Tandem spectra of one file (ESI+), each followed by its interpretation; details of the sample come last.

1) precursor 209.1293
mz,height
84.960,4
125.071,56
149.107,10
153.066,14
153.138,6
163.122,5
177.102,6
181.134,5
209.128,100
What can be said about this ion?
Tentative composition C11H17N2O2+. Confidence 0.86. Elutes at 1406 s.
Peak assignments: 125.071 C6H9N2O+; 149.107 C9H13N2+; 153.066 C7H9N2O2+; 153.138 C9H17N2+; 163.122 C10H15N2+; 177.102 C10H13N2O+; 181.134 C10H17N2O+; 209.128 C11H17N2O2+ (precursor)

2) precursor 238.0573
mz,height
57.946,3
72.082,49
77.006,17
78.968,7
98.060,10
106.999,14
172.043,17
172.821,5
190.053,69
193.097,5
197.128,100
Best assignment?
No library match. No confident formula. Losses from the precursor: CH4S to 190.053. By mass alone: 98.060 C5H8NO+. Elutes at 1392 s.

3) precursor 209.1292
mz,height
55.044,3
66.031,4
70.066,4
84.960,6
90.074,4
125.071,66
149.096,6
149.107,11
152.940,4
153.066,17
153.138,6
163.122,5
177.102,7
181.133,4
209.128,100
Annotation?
Tentative composition C11H17N2O2+. Confidence 0.86. Elutes at 1405 s.
Peak assignments: 70.066 C4H8N+; 125.071 C6H9N2O+; 149.096 C10H13O+; 149.107 C9H13N2+; 153.066 C7H9N2O2+; 153.138 C9H17N2+; 177.102 C10H13N2O+; 181.133 C10H17N2O+; 209.128 C11H17N2O2+ (precursor)

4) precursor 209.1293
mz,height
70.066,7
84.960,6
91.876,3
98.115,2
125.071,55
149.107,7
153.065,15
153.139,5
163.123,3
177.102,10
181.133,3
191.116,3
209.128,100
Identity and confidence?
Tentative composition C11H17N2O2+. Confidence 0.86. Elutes at 1399 s.
Peak assignments: 70.066 C4H8N+; 125.071 C6H9N2O+; 149.107 C9H13N2+; 153.065 C7H9N2O2+; 153.139 C9H17N2+; 163.123 C10H15N2+; 177.102 C10H13N2O+; 181.133 C10H17N2O+; 209.128 C11H17N2O2+ (precursor)

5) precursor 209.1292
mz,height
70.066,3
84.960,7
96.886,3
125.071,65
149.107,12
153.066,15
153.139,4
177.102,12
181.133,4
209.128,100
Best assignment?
Tentative composition C11H17N2O2+. Confidence 0.86. Elutes at 1396 s.
Peak assignments: 70.066 C4H8N+; 125.071 C6H9N2O+; 149.107 C9H13N2+; 153.066 C7H9N2O2+; 153.139 C9H17N2+; 177.102 C10H13N2O+; 181.133 C10H17N2O+; 209.128 C11H17N2O2+ (precursor)

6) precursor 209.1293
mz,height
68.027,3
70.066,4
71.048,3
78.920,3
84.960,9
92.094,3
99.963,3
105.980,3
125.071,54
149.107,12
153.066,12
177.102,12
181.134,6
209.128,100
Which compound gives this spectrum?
Tentative composition C11H17N2O2+. Confidence 0.86. Elutes at 1400 s.
Peak assignments: 70.066 C4H8N+; 125.071 C6H9N2O+; 149.107 C9H13N2+; 153.066 C7H9N2O2+; 177.102 C10H13N2O+; 181.134 C10H17N2O+; 209.128 C11H17N2O2+ (precursor)

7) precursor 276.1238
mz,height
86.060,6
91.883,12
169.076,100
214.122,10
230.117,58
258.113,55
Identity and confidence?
Likely formula C15H17NO4 ([M+H]+, ion C15H18NO4+). Confidence 0.76. Elutes at 1407 s.
Peak assignments: 86.060 C4H8NO+; 214.122 C14H16NO+; 230.117 C14H16NO2+; 258.113 C15H16NO3+

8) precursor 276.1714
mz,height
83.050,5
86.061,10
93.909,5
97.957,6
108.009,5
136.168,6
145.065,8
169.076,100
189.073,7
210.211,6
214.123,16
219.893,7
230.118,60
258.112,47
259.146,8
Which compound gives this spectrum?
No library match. No confident formula. By mass alone: 145.065 C10H9O+, 83.050 C5H7O+. Elutes at 1407 s.

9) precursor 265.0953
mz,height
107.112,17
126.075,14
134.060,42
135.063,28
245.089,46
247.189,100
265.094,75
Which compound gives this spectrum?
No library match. No confident formula. Losses from the precursor: HF to 245.089. By mass alone: 134.060 C8H8NO+. Elutes at 1398 s.

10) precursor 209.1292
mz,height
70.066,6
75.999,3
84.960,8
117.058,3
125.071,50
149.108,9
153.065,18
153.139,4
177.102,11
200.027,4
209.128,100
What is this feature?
Tentative composition C11H17N2O2+. Confidence 0.86. Elutes at 1403 s.
Peak assignments: 125.071 C6H9N2O+; 149.108 C9H13N2+; 153.065 C7H9N2O2+; 153.139 C9H17N2+; 177.102 C10H13N2O+; 209.128 C11H17N2O2+ (precursor)

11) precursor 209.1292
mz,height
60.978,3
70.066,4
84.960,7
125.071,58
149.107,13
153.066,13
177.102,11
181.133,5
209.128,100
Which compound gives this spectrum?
Tentative composition C11H17N2O2+. Confidence 0.86. Elutes at 1395 s.
Peak assignments: 70.066 C4H8N+; 125.071 C6H9N2O+; 149.107 C9H13N2+; 153.066 C7H9N2O2+; 177.102 C10H13N2O+; 181.133 C10H17N2O+; 209.128 C11H17N2O2+ (precursor)

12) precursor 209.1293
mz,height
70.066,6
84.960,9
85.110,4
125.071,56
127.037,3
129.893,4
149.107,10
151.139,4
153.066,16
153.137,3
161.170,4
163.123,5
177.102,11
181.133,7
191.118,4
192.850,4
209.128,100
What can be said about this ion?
Tentative composition C11H17N2O2+. Confidence 0.86. Elutes at 1402 s.
Peak assignments: 70.066 C4H8N+; 125.071 C6H9N2O+; 149.107 C9H13N2+; 153.066 C7H9N2O2+; 163.123 C10H15N2+; 177.102 C10H13N2O+; 181.133 C10H17N2O+; 191.118 C11H15N2O+; 209.128 C11H17N2O2+ (precursor)

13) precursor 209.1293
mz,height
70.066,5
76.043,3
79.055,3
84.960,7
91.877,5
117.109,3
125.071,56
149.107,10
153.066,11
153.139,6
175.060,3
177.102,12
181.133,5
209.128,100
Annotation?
Tentative composition C11H17N2O2+. Confidence 0.86. Elutes at 1398 s.
Peak assignments: 70.066 C4H8N+; 79.055 C6H7+; 125.071 C6H9N2O+; 149.107 C9H13N2+; 153.066 C7H9N2O2+; 153.139 C9H17N2+; 177.102 C10H13N2O+; 181.133 C10H17N2O+; 209.128 C11H17N2O2+ (precursor)

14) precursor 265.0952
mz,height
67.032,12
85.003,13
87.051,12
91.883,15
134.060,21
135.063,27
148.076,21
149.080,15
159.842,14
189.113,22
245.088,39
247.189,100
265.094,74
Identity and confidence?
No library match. No confident formula. Losses from the precursor: HF to 245.088. By mass alone: 134.060 C8H8NO+. Elutes at 1395 s.

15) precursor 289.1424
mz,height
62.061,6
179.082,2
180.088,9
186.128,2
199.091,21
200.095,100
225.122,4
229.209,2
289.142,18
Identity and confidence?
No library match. No confident formula. Elutes at 1399 s.

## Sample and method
Species: Streptomyces coelicolor
Mass spectrometer: Diones UltiMate 3000
Study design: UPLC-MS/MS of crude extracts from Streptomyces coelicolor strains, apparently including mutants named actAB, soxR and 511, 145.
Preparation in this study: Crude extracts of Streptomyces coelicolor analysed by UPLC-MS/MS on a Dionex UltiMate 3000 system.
Title: Streptomyces data August 2019
Keywords: Streptomyces
Accession: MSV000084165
